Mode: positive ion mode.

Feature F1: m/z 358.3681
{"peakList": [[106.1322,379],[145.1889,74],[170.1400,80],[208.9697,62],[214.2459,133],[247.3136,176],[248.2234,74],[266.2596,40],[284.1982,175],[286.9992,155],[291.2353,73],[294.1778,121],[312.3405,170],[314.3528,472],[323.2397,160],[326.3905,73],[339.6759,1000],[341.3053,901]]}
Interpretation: Tentative composition C22H48NO2+. RT = 23.9 min

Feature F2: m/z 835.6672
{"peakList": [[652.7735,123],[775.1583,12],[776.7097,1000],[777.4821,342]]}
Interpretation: Tentative composition C47H93N2NaO6P+. This scan alone may not settle the call. Much of the strong signal is not assigned to this ion. RT = 23.3 min

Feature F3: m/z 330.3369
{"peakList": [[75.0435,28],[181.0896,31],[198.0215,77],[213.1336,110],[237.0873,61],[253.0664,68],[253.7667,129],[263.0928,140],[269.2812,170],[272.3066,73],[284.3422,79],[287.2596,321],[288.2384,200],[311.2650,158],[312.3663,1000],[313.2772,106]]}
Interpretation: Tentative composition C20H44NO2+. Much of the strong signal is not assigned to this ion. RT = 23.8 min

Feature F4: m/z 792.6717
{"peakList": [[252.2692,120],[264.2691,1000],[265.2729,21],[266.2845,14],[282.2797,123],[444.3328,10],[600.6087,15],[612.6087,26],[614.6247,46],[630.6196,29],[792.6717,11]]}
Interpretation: Probably HexCer 42:2;O2, C48H91NO8, as [M+H-H2O]+. (p = 0.82). RT = 23.6 min.
Peak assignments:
- m/z 252.2692 C17H34N+
- m/z 264.2691 C18H34N+
- m/z 282.2797 C18H36NO+
- m/z 614.6247 C42H80NO+
- m/z 792.6717 C48H90NO7+ (precursor)

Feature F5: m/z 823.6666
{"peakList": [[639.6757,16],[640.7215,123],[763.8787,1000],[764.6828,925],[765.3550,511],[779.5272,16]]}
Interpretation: Ion formula C46H93N2NaO6P+; adduct and structure open. This scan alone may not settle the call. Much of the strong signal is not assigned to this ion. RT = 24.0 min

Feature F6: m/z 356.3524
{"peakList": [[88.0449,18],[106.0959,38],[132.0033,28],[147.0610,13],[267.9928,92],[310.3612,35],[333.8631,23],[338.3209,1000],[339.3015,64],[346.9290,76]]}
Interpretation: Tentative composition C22H46NO2+. RT = 23.7 min

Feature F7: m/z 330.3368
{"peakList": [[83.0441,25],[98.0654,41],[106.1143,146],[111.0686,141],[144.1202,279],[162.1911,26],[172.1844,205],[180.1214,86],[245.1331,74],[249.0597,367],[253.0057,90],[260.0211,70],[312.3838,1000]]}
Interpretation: Tentative composition C20H44NO2+. Much of the strong signal is not assigned to this ion. RT = 23.7 min

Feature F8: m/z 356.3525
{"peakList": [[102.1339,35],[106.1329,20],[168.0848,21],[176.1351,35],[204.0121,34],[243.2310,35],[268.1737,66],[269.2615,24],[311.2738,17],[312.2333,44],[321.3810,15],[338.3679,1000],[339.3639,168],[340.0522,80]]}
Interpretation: Ion formula C22H46NO2+; adduct and structure open. Much of the strong signal is not assigned to this ion. RT = 23.8 min

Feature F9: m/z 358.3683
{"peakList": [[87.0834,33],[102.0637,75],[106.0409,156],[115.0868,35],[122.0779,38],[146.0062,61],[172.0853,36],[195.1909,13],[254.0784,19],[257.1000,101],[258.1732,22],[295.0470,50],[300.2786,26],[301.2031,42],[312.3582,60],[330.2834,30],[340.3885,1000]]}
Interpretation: Tentative composition C22H48NO2+. Much of the strong signal is not assigned to this ion. RT = 23.6 min

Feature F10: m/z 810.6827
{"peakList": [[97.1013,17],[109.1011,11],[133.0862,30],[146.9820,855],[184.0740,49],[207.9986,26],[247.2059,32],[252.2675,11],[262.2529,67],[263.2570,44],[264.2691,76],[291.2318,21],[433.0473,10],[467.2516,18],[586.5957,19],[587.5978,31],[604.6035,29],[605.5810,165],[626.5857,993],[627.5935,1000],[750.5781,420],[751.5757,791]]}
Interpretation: Tentative composition C48H92NO8+. RT = 23.6 min

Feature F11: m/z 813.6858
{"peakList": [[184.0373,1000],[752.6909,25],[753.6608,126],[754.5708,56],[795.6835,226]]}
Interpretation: Tentative composition C47H94N2O6P+. This scan alone may not settle the call. (p = 0.69). RT = 23.5 min.
Peak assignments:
- m/z 184.0373 C4H11NO5P+

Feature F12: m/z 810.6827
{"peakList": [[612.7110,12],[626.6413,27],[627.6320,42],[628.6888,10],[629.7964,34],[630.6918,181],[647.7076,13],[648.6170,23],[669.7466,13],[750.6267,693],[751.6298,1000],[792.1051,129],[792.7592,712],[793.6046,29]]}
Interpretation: Tentative composition C48H92NO8+. This scan alone may not settle the call. RT = 23.6 min

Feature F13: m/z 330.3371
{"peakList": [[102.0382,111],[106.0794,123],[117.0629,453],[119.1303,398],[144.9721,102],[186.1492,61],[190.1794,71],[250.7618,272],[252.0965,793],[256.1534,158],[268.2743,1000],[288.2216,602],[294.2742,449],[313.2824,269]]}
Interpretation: Tentative composition C20H44NO2+. Much of the strong signal is not assigned to this ion. RT = 23.5 min

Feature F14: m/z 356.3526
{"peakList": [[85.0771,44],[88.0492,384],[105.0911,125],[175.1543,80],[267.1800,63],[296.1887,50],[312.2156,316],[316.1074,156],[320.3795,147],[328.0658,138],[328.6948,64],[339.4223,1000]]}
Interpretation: Ion formula C22H46NO2+; adduct and structure open. RT = 23.9 min

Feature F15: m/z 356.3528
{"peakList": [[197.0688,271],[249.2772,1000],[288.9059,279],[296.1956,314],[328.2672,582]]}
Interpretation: Ion formula C22H46NO2+; adduct and structure open. Much of the strong signal is not assigned to this ion. RT = 23.5 min

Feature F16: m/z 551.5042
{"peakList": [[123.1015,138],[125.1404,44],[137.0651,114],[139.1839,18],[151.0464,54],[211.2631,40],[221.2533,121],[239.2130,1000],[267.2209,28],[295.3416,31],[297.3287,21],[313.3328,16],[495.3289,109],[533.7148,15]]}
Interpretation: Ion formula C35H67O4+; adduct and structure open. This scan alone may not settle the call. RT = 23.4 min

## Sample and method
Sample origin: Homo sapiens
Instrument: LTQ Orbitrap Velos
Study design: Lipidomics of human HEK293T cells to see how SARS-CoV-2 changes host lipids. Cells were either infected with SARS-CoV-2 or mock-infected, or transfected with individual viral proteins or an empty vector control.
Strain: HEK293T
Treatment: viral protein E plasmid
Time: 48 h
Material: cells
Project: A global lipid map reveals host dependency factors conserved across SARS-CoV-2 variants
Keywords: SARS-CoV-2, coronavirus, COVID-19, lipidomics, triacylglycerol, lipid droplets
